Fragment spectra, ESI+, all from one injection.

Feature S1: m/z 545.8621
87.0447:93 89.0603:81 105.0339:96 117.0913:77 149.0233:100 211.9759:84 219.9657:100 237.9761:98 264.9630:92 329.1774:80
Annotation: Low-mass fragments fit 117.0913 C6H13O2+, 89.0603 C4H9O2+, 87.0447 C4H7O2+. Often a marker: 89.0603 (polyethylene glycol unit); isomers are possible. RT = 39.8 min

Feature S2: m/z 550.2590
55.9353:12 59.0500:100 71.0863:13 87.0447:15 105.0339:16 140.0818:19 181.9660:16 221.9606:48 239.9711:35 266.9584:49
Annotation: Low-mass fragments fit 87.0447 C4H7O2+, 71.0863 C5H11+, 59.0500 C3H7O+. RT = 39.8 min

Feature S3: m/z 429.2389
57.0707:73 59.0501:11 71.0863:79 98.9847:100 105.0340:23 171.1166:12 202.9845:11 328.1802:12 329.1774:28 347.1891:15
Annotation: Low-mass fragments fit 71.0863 C5H11+. RT = 39.8 min

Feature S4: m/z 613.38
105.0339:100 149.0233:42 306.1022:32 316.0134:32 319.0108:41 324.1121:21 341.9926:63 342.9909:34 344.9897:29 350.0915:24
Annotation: No annotation. RT = 39.8 min

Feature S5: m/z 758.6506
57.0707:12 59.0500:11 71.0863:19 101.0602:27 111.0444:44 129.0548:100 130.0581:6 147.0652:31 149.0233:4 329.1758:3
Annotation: Low-mass fragments fit 129.0548 C6H9O3+, 111.0444 C6H7O2+, 101.0602 C5H9O2+, 71.0863 C5H11+, 59.0500 C3H7O+. RT = 39.8 min

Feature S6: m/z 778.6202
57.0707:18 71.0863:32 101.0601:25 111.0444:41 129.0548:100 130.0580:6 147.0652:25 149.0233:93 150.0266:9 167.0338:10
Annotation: Low-mass fragments fit 129.0548 C6H9O3+, 111.0444 C6H7O2+, 101.0601 C5H9O2+, 71.0863 C5H11+, 57.0707 C4H9+. RT = 39.8 min

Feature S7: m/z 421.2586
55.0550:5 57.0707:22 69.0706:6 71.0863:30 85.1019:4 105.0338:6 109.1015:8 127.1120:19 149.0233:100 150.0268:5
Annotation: Low-mass fragments fit 127.1120 C8H15O+, 109.1015 C8H13+, 71.0863 C5H11+, 69.0706 C5H9+. RT = 39.9 min

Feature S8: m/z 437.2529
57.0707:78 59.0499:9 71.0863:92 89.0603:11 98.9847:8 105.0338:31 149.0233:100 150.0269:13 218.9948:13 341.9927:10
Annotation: Low-mass fragments fit 89.0603 C4H9O2+, 71.0863 C5H11+, 59.0499 C3H7O+. RT = 39.9 min

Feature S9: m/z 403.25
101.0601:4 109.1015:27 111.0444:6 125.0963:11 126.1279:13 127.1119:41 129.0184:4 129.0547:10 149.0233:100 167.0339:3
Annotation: Low-mass fragments fit 127.1119 C8H15O+, 126.1279 C8H16N+, 125.0963 C8H13O+, 111.0444 C6H7O2+, 109.1015 C8H13+. RT = 39.9 min

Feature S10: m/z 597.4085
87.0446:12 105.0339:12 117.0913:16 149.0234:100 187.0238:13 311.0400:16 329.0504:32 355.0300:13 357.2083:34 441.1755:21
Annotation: Low-mass fragments fit 117.0913 C6H13O2+, 87.0446 C4H7O2+. RT = 39.9 min

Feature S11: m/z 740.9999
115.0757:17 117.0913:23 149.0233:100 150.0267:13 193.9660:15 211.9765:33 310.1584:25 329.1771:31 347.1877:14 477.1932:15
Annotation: Low-mass fragments fit 117.0913 C6H13O2+, 115.0757 C6H11O2+. RT = 39.9 min

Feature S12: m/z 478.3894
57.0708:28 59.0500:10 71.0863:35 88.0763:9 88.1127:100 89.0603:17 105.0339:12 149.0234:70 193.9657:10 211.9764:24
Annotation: Low-mass fragments fit 89.0603 C4H9O2+, 88.1127 C5H14N+, 88.0763 C4H10NO+, 71.0863 C5H11+, 59.0500 C3H7O+. Often a marker: 89.0603 (polyethylene glycol unit); isomers are possible. RT = 39.9 min

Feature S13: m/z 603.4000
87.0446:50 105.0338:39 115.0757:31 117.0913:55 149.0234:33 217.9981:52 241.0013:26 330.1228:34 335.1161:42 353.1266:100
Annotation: Low-mass fragments fit 117.0913 C6H13O2+, 115.0757 C6H11O2+, 87.0446 C4H7O2+. RT = 39.9 min

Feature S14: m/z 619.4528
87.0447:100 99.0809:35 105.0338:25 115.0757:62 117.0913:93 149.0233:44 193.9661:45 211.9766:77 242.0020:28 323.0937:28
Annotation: Low-mass fragments fit 117.0913 C6H13O2+, 115.0757 C6H11O2+, 99.0809 C6H11O+, 87.0447 C4H7O2+. RT = 39.9 min

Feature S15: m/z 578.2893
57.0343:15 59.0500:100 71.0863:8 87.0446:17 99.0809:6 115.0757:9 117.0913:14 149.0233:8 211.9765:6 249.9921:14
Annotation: Low-mass fragments fit 117.0913 C6H13O2+, 115.0757 C6H11O2+, 99.0809 C6H11O+, 87.0446 C4H7O2+, 71.0863 C5H11+, 59.0500 C3H7O+. RT = 39.9 min

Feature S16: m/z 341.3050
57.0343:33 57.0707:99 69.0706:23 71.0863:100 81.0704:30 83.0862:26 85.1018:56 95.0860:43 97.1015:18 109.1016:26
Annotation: Low-mass fragments fit 109.1016 C8H13+, 97.1015 C7H13+, 95.0860 C7H11+, 85.1018 C6H13+, 83.0862 C6H11+, 81.0704 C6H9+, 71.0863 C5H11+, 69.0706 C5H9+. RT = 39.9 min

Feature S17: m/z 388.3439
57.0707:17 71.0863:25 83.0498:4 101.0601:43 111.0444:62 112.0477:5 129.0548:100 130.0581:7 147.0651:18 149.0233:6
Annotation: Low-mass fragments fit 129.0548 C6H9O3+, 111.0444 C6H7O2+, 101.0601 C5H9O2+, 71.0863 C5H11+. RT = 40.0 min

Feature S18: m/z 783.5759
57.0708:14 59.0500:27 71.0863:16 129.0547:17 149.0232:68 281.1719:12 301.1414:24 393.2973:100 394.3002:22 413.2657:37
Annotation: Low-mass fragments fit 71.0863 C5H11+, 59.0500 C3H7O+. RT = 40.0 min

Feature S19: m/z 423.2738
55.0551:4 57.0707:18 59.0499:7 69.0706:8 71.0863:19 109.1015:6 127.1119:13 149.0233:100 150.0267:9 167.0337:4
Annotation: Low-mass fragments fit 127.1119 C8H15O+, 109.1015 C8H13+, 71.0863 C5H11+, 69.0706 C5H9+, 59.0499 C3H7O+. RT = 40.0 min

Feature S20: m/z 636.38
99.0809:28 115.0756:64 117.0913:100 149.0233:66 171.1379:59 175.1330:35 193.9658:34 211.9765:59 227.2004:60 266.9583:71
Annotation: Low-mass fragments fit 117.0913 C6H13O2+, 115.0756 C6H11O2+, 99.0809 C6H11O+. RT = 40.0 min

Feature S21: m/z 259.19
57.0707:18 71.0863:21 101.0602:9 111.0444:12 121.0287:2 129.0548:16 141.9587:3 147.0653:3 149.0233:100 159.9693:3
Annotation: Low-mass fragments fit 129.0548 C6H9O3+, 101.0602 C5H9O2+, 71.0863 C5H11+. RT = 40.1 min

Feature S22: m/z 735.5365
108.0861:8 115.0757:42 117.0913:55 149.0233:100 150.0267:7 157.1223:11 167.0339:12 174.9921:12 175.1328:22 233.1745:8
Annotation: Low-mass fragments fit 117.0913 C6H13O2+, 115.0757 C6H11O2+. RT = 40.1 min

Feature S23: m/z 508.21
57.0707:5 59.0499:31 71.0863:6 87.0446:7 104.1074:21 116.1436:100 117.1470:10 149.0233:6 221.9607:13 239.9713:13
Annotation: Low-mass fragments fit 116.1436 C7H18N+, 104.1074 C5H14NO+, 87.0446 C4H7O2+, 71.0863 C5H11+, 59.0499 C3H7O+, 57.0707 C4H9+. Often a marker: 104.1074 (choline); isomers are possible. RT = 40.1 min

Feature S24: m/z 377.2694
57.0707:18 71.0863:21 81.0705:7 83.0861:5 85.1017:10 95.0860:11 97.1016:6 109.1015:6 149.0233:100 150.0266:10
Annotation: Low-mass fragments fit 109.1015 C8H13+, 97.1016 C7H13+, 95.0860 C7H11+, 85.1017 C6H13+, 81.0705 C6H9+, 71.0863 C5H11+, 57.0707 C4H9+. RT = 40.1 min

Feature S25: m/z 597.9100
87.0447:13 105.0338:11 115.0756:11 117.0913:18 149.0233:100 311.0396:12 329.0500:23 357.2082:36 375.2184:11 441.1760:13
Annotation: Low-mass fragments fit 117.0913 C6H13O2+, 115.0756 C6H11O2+, 87.0447 C4H7O2+. RT = 40.2 min

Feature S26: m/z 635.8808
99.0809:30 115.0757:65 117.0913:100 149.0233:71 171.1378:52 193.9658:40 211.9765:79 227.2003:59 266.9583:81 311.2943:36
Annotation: Low-mass fragments fit 117.0913 C6H13O2+, 115.0757 C6H11O2+, 99.0809 C6H11O+. RT = 40.2 min

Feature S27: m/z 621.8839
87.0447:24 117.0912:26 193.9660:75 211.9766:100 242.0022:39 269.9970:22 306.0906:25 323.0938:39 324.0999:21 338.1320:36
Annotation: Low-mass fragments fit 117.0912 C6H13O2+, 87.0447 C4H7O2+. RT = 40.2 min

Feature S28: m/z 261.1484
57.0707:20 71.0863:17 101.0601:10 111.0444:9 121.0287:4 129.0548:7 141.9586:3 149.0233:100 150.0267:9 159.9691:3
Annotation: Low-mass fragments fit 111.0444 C6H7O2+, 101.0601 C5H9O2+, 71.0863 C5H11+, 57.0707 C4H9+. RT = 40.2 min

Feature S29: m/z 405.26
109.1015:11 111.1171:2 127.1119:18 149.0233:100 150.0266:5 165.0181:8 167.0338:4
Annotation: Low-mass fragments fit 127.1119 C8H15O+, 109.1015 C8H13+. RT = 40.3 min

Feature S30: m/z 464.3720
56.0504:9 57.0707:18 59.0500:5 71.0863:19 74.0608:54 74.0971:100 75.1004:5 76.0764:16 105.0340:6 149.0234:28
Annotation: Low-mass fragments fit 76.0764 C3H10NO+, 74.0971 C4H12N+, 74.0608 C3H8NO+, 71.0863 C5H11+. RT = 40.3 min

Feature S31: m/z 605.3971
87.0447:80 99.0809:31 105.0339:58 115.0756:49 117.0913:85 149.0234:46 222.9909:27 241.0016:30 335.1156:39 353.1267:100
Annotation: Low-mass fragments fit 117.0913 C6H13O2+, 115.0756 C6H11O2+, 99.0809 C6H11O+, 87.0447 C4H7O2+. RT = 40.3 min

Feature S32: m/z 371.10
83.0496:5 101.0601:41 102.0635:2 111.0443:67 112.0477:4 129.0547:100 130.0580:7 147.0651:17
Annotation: Low-mass fragments fit 111.0443 C6H7O2+, 101.0601 C5H9O2+. RT = 40.3 min

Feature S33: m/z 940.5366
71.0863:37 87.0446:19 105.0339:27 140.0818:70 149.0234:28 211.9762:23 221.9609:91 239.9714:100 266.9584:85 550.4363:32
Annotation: Low-mass fragments fit 87.0446 C4H7O2+, 71.0863 C5H11+. RT = 40.3 min

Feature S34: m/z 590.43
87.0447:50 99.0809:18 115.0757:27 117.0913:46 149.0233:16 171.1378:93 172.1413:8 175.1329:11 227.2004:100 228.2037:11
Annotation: Low-mass fragments fit 117.0913 C6H13O2+, 115.0757 C6H11O2+, 99.0809 C6H11O+, 87.0447 C4H7O2+. RT = 40.3 min

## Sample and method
Species: Theonella swinhoei
MS platform: Q Exactive
Sample metadata: material: whole sponge; strain: yellow chemotype
Project: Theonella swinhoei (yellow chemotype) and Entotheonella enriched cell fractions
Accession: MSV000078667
